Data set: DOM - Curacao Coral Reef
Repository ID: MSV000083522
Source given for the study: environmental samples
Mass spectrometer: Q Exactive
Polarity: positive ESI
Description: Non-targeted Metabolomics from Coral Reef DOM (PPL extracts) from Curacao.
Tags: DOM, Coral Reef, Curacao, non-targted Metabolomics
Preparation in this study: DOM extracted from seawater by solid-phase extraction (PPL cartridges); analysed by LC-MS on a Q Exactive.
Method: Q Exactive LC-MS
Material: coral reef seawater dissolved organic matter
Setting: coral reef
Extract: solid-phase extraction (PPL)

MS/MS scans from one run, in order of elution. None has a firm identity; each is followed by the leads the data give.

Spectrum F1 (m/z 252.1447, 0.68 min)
252.1442 <999>(precursor) 234.1330 <190>(C10H20NO5+) 234.0962 <89> 216.0865 <56> 177.1149 <106> 134.0814 <141>(C5H12NO3+)
132.1018 <153>(C6H14NO2+) 104.1070 <851>(C5H14NO+) 99.0441 <47>(C5H7O2+) 97.0285 <47>(C5H5O2+)
Result: Ion formula probably C10H22NO6+. This scan alone may not settle the call.
Ranked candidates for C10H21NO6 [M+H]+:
  N-butyl-2,3,4,5,6-pentahydroxyhexanamide, CCCCNC(=O)C(O)C(O)C(O)C(O)CO: 13%
  not listed: 87%

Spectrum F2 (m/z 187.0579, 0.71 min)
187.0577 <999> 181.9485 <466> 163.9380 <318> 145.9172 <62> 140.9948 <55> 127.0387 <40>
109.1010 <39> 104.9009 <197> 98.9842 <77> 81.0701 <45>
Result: Ion formula probably C6H12NaO5+.

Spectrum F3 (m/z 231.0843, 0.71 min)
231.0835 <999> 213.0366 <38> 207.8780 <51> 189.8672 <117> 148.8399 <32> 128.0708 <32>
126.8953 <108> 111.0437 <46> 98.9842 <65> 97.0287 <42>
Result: Ion formula probably C8H16NaO6+. This scan alone may not settle the call.

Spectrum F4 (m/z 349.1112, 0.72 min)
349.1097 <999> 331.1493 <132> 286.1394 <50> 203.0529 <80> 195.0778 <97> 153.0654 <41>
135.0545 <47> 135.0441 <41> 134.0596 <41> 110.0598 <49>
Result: Ion formula probably C12H22NaO10+. This ion alone may not settle the call.

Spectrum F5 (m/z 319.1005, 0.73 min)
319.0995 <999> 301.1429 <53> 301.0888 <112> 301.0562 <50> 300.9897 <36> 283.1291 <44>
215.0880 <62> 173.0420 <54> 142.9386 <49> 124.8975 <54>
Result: Ion formula probably C11H20NaO9+.

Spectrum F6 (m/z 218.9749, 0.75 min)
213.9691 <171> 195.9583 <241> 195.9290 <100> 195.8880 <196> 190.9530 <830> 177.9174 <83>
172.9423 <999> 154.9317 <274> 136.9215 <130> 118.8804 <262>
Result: Likely inorganic or metal-containing ion.

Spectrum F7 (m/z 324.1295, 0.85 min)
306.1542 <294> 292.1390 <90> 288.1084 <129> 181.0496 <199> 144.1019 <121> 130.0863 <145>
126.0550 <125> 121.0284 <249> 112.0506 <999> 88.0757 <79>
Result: Mass differences fit 2 H2O to 288.1084. Small ions: 144.1019 C7H14NO2+, 130.0863 C6H12NO2+, 126.0550 C6H8NO2+, 112.0506 C4H6N3O+, 88.0757 C4H10NO+. No confident formula. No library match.

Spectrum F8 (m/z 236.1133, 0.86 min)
204.0868 <146>(C8H14NO5+) 186.0761 <252>(C8H12NO4+) 168.0655 <286>(C8H10NO3+) 144.0655 <382>(C6H10NO3+) 138.0549 <999>(C7H8NO2+) 126.0549 <647>(C6H8NO2+)
111.0441 <131>(C6H7O2+) 97.0284 <116>(C5H5O2+) 96.0444 <115>(C5H6NO+) 84.0445 <254>(C4H6NO+)
Result: Likely Methyl 2-acetamido-2-deoxy-glucopyranoside, COC1OC(CO)C(O)C(O)C1NC(C)=O or a close isomer (C9H17NO6, [M+H]+). Likely class: Organooxygen compounds.

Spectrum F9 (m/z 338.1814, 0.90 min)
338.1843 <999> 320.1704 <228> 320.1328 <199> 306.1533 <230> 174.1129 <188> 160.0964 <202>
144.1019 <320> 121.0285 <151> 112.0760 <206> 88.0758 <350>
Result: Mass differences fit H2O to 320.1704. Small ions: 174.1129 C8H16NO3+, 160.0964 C7H14NO3+, 144.1019 C7H14NO2+, 112.0760 C6H10NO+, 88.0758 C4H10NO+. No confident formula. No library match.

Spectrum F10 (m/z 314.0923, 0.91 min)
314.0922 <90>(precursor) 211.0600 <105> 136.0618 <999>(C5H6N5+) 133.0495 <162>(C5H9O4+) 127.0391 <95>(C6H7O3+) 115.0390 <133>(C5H7O3+)
99.0439 <75>(C5H7O2+) 97.0284 <657>(C5H5O2+) 87.0441 <90>(C4H7O2+) 85.0286 <95>(C4H5O2+)
Result: Tentatively 5'-Deoxy-5'-(methylsulfinyl)adenosine, C[S+]([O-])CC1OC(n2cnc3c(N)ncnc32)C(O)C1O or a related isomer (C11H15N5O4S, [M+H]+).
Ranked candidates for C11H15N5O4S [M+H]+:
  5'-Deoxy-5'-(methylsulfinyl)adenosine, C[S+]([O-])CC1OC(n2cnc3c(N)ncnc32)C(O)C1O: 10%
  not listed: 90%

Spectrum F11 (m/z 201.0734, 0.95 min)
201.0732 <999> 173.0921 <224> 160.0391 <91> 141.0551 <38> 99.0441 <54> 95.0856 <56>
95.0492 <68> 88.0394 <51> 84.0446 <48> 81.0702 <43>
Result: Small ions: 84.0446 C4H6NO+. No confident formula. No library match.

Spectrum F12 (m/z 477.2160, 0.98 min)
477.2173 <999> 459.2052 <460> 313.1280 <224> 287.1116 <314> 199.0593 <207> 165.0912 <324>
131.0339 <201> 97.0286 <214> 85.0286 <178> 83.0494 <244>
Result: Mass differences fit H2O to 459.2052. Small ions: 165.0912 C10H13O2+, 131.0339 C5H7O4+, 97.0286 C5H5O2+, 85.0286 C4H5O2+, 83.0494 C5H7O+. No confident formula. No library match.

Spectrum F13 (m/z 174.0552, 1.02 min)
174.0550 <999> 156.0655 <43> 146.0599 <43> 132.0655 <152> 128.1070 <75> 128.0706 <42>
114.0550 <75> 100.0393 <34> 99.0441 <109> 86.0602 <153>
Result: C10H8NO2+; most likely C10H7NO2 as [M+H]+. No structure assigned.

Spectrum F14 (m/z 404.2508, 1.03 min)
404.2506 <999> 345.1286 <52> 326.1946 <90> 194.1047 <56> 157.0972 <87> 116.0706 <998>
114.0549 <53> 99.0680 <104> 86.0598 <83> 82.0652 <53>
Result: Formula candidates: C17H34N5O6+ 0.82. Top candidate: [M+H]+ of C17H33N5O6. Assuming C17H34N5O6+: peaks explained: 157.0972 C7H13N2O2+, 116.0706 C5H10NO2+, 114.0549 C5H8NO2+, 86.0598 C4H8NO+, 82.0652 C5H8N+. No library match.

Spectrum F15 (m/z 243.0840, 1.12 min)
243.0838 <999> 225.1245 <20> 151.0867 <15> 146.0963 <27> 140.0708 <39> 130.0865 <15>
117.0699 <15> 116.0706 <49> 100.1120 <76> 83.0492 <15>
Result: Small ions: 151.0867 C8H11N2O+, 140.0708 C7H10NO2+, 117.0699 C9H9+, 83.0492 C5H7O+. No confident formula. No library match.

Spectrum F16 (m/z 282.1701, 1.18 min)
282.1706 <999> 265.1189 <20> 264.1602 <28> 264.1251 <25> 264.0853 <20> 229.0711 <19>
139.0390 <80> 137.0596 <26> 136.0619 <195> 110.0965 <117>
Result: Composition C15H24NO4+; not identified further.

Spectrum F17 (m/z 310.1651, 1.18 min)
310.1655 <999>(precursor) 293.1147 <30> 292.1158 <17> 213.1227 <38> 126.0550 <15>(C6H8NO2+) 125.1157 <19>
124.1120 <26>(C8H14N+) 116.0708 <17>(C5H10NO2+) 111.0443 <17>(C6H7O2+) 85.0286 <15>(C4H5O2+)
Result: Ion formula probably C16H24NO5+. This ion alone may not settle the call.

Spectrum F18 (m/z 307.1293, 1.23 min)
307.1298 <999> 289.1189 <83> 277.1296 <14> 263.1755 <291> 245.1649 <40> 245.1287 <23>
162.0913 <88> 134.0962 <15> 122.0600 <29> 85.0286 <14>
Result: Ion formula probably C15H19N2O5+. This scan alone may not settle the call.

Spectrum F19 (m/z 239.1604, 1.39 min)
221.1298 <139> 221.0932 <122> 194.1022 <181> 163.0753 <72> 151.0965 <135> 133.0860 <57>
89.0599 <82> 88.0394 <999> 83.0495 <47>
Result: Mass differences fit C2H7N to 194.1022. Small ions: 151.0965 C6H15O4+, 133.0860 C6H13O3+, 89.0599 C4H9O2+. Formula candidates: C9H23N2O5+ 0.27. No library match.

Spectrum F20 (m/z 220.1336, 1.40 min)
220.1330 <999>(precursor) 202.1226 <37>(C13H16NO+) 188.0916 <29> 170.0812 <74> 128.0706 <89>(C6H10NO2+) 126.0551 <49>(C6H8NO2+)
111.0442 <40>(C6H7O2+) 110.0601 <29>(C6H8NO+) 100.0755 <21>(C5H10NO+) 84.0446 <31>(C4H6NO+)
Result: C13H18NO2+; most likely C13H17NO2 as [M+H]+. No structure assigned.

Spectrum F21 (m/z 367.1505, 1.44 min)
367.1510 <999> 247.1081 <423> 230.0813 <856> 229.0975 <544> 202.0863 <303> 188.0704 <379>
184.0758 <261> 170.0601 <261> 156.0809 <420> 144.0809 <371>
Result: Formula candidates: C17H23N2O7+ 0.93. Top candidate: [M+H]+ of C17H22N2O7. Assuming C17H23N2O7+: fragments: 247.1081 C13H15N2O3+, 230.0813 C13H12NO3+, 229.0975 C13H13N2O2+, 202.0863 C12H12NO2+, 188.0704 C11H10NO2+, 184.0758 C12H10NO+, 170.0601 C11H8NO+, 156.0809 C11H10N+, 144.0809 C10H10N+. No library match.

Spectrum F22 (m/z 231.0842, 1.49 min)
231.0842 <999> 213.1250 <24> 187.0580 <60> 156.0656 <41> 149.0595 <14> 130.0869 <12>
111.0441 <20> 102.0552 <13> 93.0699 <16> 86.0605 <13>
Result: Small ions: 156.0656 C7H10NO3+, 102.0552 C4H8NO2+, 93.0699 C7H9+, 86.0605 C4H8NO+. No confident formula. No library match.

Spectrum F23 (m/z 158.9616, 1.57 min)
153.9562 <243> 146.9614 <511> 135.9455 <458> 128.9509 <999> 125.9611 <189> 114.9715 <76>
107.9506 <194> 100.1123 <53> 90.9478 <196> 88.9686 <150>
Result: Likely inorganic or metal-containing ion.

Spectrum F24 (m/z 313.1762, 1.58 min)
313.1767 <999>(precursor) 295.1680 <17> 295.1303 <37> 295.0909 <17> 254.1628 <246>(C13H22N2O3+•) 239.1379 <16>
225.1359 <35>(C12H19NO3+•) 168.1021 <19>(C9H14NO2+) 156.1017 <24>(C8H14NO2+) 130.0860 <21>(C6H12NO2+)
Result: Ion formula probably C15H25N2O5+.

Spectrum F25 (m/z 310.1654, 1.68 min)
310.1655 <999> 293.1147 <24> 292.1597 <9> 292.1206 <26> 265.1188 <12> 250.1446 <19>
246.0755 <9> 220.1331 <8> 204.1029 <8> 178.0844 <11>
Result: Composition C16H24NO5+; not identified further. This ion alone may not settle the call.

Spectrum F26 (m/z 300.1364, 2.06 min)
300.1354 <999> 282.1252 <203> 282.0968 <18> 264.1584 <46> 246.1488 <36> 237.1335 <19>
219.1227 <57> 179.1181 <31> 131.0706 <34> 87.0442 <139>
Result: Mass differences fit H2O to 282.1252. Small ions: 131.0706 C6H11O3+, 87.0442 C4H7O2+. Formula candidates: C14H23NO4P+ 0.71; C15H23ClNO3+ 0.26. Top candidate: [M+H]+ of C14H22NO4P. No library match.

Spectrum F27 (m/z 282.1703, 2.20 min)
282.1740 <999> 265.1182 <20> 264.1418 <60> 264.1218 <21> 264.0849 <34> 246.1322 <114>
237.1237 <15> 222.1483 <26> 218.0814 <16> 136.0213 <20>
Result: Mass differences fit C2H4O2 to 222.1483. No confident formula. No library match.

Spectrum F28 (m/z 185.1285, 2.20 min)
185.1272 <175>(precursor) 143.1179 <130>(C7H15N2O+) 126.0913 <999>(C7H12NO+ (piece *CCCN1CCCC1=O)) 125.1073 <247>(C7H13N2+) 100.0757 <68>(C5H10NO+) 98.0601 <87>(C5H8NO+)
Result: [M+H]+ of C9H16N2O2, probably N-[3-(2-oxopyrrolidin-1-yl)propyl]acetamide, CC(=O)NCCCN1CCCC1=O. Likely class: Pyrrolidines.
Ranked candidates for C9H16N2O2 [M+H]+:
  N-[3-(2-oxopyrrolidin-1-yl)propyl]acetamide, CC(=O)NCCCN1CCCC1=O: 76%
  not listed: 24%

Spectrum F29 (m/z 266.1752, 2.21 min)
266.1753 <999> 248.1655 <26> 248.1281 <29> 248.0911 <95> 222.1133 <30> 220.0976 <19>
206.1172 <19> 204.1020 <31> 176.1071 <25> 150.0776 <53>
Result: Ion formula probably C15H24NO3+.

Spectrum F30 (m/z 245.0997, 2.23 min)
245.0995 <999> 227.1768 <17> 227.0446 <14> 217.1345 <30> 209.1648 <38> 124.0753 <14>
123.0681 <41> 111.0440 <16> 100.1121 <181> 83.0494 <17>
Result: Ion formula probably C9H18NaO6+. This ion alone may not settle the call.

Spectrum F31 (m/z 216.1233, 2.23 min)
216.1230 <999>(precursor) 198.0760 <59> 170.1174 <18>(C9H16NO2+) 170.0815 <29>(C8H12NO3+) 154.1227 <123>(C9H16NO+) 148.0969 <28>(C6H14NO3+)
129.0546 <40>(C6H9O3+) 126.0914 <16>(C7H12NO+) 111.0442 <42>(C6H7O2+) 83.0493 <33>(C5H7O+)
Result: C10H18NO4+; most likely C10H17NO4 as [M+H]+. No structure assigned.

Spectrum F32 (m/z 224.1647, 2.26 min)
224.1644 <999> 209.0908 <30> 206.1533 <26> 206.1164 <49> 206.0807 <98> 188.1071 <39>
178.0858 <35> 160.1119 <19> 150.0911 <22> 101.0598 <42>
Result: Composition C13H22NO2+; not identified further. This scan alone may not settle the call.

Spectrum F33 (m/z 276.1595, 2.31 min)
276.1599 <999>(precursor) 259.0804 <10> 258.1492 <40>(C16H20NO2+) 258.1126 <20> 241.0706 <16> 232.1339 <10>(C14H18NO2+)
230.1178 <17>(C14H16NO2+) 216.1394 <10> 213.0755 <15> 99.0440 <16>(C5H7O2+)
Result: C16H22NO3+; most likely C16H21NO3 as [M+H]+. No structure assigned.
Ranked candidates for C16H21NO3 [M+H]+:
  Annotine, CC12CC34C5CCCN3CC=CC4(O)C1CC5OC2=O: 14%
  CCc1cc(C(=O)O)c2c(c1)c(C)c(C)n2CCCO: 5%
  not listed: 81%

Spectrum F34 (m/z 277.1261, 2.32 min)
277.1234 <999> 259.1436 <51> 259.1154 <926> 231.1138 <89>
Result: Mass differences fit H2O to 259.1154. Formula candidates: C16H21O2S+ 0.62. Top candidate: [M+H]+ of C16H20O2S. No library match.
